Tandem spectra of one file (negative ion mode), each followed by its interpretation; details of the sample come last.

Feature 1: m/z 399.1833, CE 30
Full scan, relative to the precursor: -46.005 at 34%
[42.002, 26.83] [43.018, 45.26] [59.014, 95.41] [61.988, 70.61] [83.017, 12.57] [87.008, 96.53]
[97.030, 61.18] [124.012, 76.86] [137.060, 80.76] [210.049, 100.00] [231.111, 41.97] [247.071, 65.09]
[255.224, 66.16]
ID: By mass alone: 87.008 C3H3O3-, 59.014 C2H3O2-, 43.018 C2H3O-. tR 103 s.

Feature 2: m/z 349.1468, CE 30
[57.035, 10.78][C3H5O-] [59.015, 8.23][C2H3O2-] [61.988, 3.75] [83.049, 2.17] [97.031, 7.03][C5H5O2-] [109.065, 4.97][C7H9O-]
[111.044, 5.02][C6H7O2-] [123.079, 7.92] [125.097, 19.97][C8H13O-] [139.076, 5.62][C8H11O2-] [149.092, 2.91] [151.074, 2.93]
[151.081, 8.78] [169.087, 100.00][C9H13O3- loss of C6H12O6] [248.969, 7.51] [248.983, 41.31]
ID: Ion formula probably C15H25O9-. Another ion of the same compound would help confirm this. Confidence 0.60. The spectrum may be mixed. tR 104 s.

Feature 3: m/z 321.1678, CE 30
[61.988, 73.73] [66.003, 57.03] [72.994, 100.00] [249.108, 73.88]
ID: Ion formula probably C18H25O5-. Another ion of the same compound would help confirm this. Some main peaks are unassigned, so the spectrum may be mixed. The spectrum may be mixed. tR 101 s.

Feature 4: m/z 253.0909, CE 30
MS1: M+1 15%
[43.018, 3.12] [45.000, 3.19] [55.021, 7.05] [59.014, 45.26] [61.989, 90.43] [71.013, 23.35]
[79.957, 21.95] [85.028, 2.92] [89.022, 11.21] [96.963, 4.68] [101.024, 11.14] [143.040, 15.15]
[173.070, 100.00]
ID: Ion formula probably C9H17O8-. This spectrum alone may not be enough to confirm it. Some main peaks are unassigned, so the spectrum may be mixed. tR 95 s.

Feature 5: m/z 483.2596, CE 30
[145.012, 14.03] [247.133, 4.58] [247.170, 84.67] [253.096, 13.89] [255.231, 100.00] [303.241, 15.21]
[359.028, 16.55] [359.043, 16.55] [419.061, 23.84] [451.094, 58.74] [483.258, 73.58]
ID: Tentatively the lipid LPG 16:1 (C22H43O9P, [M-H]-). The selected precursor is its M+2 isotope peak. Confidence 0.64. tR 99 s.

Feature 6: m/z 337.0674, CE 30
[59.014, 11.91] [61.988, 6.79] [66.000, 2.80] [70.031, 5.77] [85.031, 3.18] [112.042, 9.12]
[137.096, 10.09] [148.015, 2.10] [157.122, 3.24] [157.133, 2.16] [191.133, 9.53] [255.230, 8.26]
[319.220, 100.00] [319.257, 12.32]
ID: By mass alone: 70.031 C3H4NO-, 59.014 C2H3O2-. The spectrum may be mixed. tR 104 s.

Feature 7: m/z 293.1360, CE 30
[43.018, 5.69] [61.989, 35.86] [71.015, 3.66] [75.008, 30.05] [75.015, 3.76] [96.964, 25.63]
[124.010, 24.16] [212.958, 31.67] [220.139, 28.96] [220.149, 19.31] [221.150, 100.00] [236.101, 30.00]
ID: By mass alone: 75.008 C2H3O3-, 43.018 C2H3O-. The spectrum may be mixed. tR 105 s.

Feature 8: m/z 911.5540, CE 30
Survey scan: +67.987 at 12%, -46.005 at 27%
[116.929, 4.09] [275.196, 11.15] [397.124, 6.70] [633.307, 23.25][C30H50O12P-] [635.365, 12.71] [653.352, 6.44]
[655.324, 4.30] [722.510, 38.38] [722.525, 11.29] [807.612, 9.55] [873.621, 9.93] [911.557, 100.00][precursor]
ID: Ion formula probably C49H84O13P-. Confidence 0.57. tR 102 s.

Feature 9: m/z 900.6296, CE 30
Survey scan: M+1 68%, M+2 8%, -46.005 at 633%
[103.000, 13.15] [103.005, 2.82][C3H3O4-] [711.536, 49.39] [720.492, 24.84] [722.512, 9.95] [796.603, 52.25]
[796.641, 20.90] [796.668, 15.67][C47H90NO8- loss of C2HO3P] [811.637, 15.82] [900.628, 100.00][precursor]
ID: Ion formula probably C49H91NO11P-. Another ion of the same compound would help confirm this. Confidence 0.52. tR 98 s.

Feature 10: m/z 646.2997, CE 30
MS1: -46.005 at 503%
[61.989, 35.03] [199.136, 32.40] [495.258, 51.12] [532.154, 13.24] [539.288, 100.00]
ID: Tentative formulas, best first: C37H44NO9-, score 0.16. tR 98 s.

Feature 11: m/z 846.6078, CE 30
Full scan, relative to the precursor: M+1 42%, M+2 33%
[61.989, 1.37] [608.223, 0.76] [683.475, 0.81] [794.575, 1.09] [808.603, 1.32] [810.592, 1.18]
[810.641, 33.62][C47H88NO9- loss of HCl] [812.592, 1.10] [843.942, 1.01] [846.615, 100.00][precursor]
ID: Likely the lipid HexCer 41:2;O3 (C47H89NO9, [M+Cl]-). Another ion of the same compound would help confirm this. Confidence 0.73. tR 102 s.

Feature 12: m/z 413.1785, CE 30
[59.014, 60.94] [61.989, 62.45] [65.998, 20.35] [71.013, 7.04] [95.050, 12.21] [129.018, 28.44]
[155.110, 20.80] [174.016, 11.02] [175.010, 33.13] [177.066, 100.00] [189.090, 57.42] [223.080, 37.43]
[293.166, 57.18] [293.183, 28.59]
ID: Ion formula probably C20H29O9-. Another ion of the same compound would help confirm this. The spectrum may be mixed. tR 96 s.

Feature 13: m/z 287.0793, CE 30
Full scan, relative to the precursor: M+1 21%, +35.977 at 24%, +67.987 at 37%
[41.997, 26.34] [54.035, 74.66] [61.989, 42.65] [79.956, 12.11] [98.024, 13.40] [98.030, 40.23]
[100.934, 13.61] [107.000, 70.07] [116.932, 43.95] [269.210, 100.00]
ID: Ion formula C12H15O8-; adduct and structure open. A better scan would help confirm this. Some main peaks are unassigned, so the spectrum may be mixed. tR 98 s.

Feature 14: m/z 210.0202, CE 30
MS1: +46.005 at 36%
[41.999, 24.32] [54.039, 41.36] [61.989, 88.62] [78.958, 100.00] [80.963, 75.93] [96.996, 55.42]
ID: Ion formula probably C9H8NO3S-. Another ion of the same compound would help confirm this. tR 97 s.

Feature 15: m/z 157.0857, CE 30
[59.015, 100.00][C2H3O2- loss of C6H10O] [68.997, 21.37][C3HO2- loss of C5H12O] [87.009, 8.00][C3H3O3- loss of C5H10]
ID: Likely formula C8H14O3 ([M-H]-, ion C8H13O3-). Confidence 0.82. The spectrum may be mixed. tR 98 s.

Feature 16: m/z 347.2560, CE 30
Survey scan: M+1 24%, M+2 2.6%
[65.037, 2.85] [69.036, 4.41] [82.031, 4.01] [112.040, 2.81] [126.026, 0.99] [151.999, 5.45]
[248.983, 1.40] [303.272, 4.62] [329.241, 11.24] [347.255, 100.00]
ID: Ion formula probably C22H35O3-. Another ion of the same compound would help confirm this. tR 95 s.

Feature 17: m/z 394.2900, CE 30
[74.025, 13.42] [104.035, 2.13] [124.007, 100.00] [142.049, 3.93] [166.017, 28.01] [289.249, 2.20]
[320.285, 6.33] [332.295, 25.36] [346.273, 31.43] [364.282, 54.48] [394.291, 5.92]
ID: Ion formula probably C23H40NO4-. A better scan would help confirm this. The spectrum may be mixed. tR 100 s.

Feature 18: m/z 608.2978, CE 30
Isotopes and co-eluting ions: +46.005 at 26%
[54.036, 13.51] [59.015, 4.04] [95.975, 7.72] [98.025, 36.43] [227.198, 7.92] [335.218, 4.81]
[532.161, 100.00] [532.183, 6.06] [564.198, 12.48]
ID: By mass alone: 98.025 C4H4NO2-, 54.036 C3H4N-. tR 94 s.

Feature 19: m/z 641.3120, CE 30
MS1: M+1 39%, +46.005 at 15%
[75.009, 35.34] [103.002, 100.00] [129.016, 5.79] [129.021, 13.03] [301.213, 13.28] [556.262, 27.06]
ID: By mass alone: 103.002 C3H3O4-, 75.009 C2H3O3-. tR 97 s.

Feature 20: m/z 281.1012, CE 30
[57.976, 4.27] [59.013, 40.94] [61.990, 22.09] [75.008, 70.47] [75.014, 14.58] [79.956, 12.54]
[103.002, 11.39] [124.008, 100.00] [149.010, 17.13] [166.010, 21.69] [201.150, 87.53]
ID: Ion formula probably C14H17O6-. The spectrum may be mixed. tR 97 s.

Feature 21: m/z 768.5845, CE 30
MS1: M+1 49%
[89.025, 1.41][C3H5O3-] [182.043, 3.03] [253.093, 2.38] [255.231, 2.99][C16H31O2-] [256.236, 1.80] [275.204, 3.10][C18H27O2-]
[565.509, 1.78] [588.534, 6.81][C38H70NO3- loss of C6H13O4P] [681.477, 3.91][C39H70O7P- loss of C5H13N] [694.466, 4.93] [716.501, 4.01] [768.593, 100.00][precursor]
ID: Ion formula probably C44H83NO7P-. Another ion of the same compound would help confirm this. Confidence 0.51. tR 104 s.

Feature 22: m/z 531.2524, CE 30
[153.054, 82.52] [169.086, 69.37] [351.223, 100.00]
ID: Ion formula probably C27H40NaO9-. Another ion of the same compound would help confirm this. Confidence 0.78. The spectrum may be mixed. tR 105 s.

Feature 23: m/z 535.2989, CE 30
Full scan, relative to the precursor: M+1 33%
[61.991, 2.01] [152.993, 3.94] [239.209, 2.96] [253.091, 5.07] [253.215, 7.10][C16H29O2-] [275.201, 21.15][C18H27O2-]
[307.263, 85.94][C20H35O2-] [307.296, 6.71] [535.299, 100.00][precursor]
ID: Tentatively the lipid LPG 20:2 (C26H49O9P, [M-H]-). Confidence 0.58. tR 95 s.

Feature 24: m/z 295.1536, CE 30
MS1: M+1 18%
[43.019, 29.35][C2H3O-] [57.035, 38.99][C3H5O-] [59.015, 34.38][C2H3O2-] [61.990, 86.72] [71.017, 63.82] [73.031, 29.42][C3H5O2-]
[75.009, 95.36][C2H3O3-] [83.050, 72.12][C5H7O-] [99.009, 34.25][C4H3O3- loss of C12H20O2] [112.988, 80.47][C4HO4- loss of C12H22O] [115.038, 88.57][C5H7O3- loss of C11H16O2] [135.078, 100.00]
[161.086, 34.94] [183.103, 37.26][C10H15O3- loss of C6H8O2] [189.129, 56.79][C13H17O- loss of C3H6O4] [199.168, 48.56] [215.160, 30.30] [231.152, 31.40]
ID: Ion formula probably C16H23O5-. Confidence 0.83. tR 96 s.

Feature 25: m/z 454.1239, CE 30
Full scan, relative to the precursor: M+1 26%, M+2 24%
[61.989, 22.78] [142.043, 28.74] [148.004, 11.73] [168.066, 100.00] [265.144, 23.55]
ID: Tentative formulas, best first: C22H20N3O8-, score 0.19; C25H19F3NO4-, score 0.08. tR 101 s.

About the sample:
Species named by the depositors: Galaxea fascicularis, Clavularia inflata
Mass spectrometer: ABI Sciex 6600 TripleTOF
Sample: time: 72 h; treatment: control (27 °C); method: HILIC, negative mode; material: whole coral holobiont; chromatography: HILIC; ACQUITY UPLC BEH Amide (100 x 2.1mm,1.7um)
Dataset: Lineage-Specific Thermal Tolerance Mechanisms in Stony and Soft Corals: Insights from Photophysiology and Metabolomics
